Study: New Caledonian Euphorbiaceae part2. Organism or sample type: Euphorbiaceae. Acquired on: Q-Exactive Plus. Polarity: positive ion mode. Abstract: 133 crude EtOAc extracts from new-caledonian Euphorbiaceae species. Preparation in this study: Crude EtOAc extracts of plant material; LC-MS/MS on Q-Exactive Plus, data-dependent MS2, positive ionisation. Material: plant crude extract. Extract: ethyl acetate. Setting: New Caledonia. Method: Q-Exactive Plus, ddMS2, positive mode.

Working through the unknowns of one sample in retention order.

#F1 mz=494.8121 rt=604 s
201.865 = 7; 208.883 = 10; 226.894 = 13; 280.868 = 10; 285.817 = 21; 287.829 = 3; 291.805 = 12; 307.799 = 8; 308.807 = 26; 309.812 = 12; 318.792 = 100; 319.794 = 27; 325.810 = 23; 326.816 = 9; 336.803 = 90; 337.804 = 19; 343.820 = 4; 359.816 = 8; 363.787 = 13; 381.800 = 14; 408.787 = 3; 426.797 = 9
Likely inorganic or metal-containing ion.

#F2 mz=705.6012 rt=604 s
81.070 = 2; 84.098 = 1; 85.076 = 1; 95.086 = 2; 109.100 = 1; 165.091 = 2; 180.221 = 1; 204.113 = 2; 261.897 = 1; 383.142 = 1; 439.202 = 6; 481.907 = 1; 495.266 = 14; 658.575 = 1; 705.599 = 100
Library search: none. Formula: undetermined. By mass alone: 95.086 C7H11+, 85.076 C4H9N2+, 81.070 C6H9+.

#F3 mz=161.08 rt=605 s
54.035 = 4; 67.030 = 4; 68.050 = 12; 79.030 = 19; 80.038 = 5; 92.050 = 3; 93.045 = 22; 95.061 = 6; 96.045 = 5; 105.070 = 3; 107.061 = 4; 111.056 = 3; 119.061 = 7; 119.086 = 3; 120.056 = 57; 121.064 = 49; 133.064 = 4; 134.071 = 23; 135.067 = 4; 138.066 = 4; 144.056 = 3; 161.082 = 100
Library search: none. Formula: undetermined. By mass alone: 107.061 C6H7N2+, 96.045 C5H6NO+, 95.061 C5H7N2+, 93.045 C5H5N2+, 92.050 C6H6N+, 79.030 C4H3N2+, 68.050 C4H6N+, 67.030 C3H3N2+.
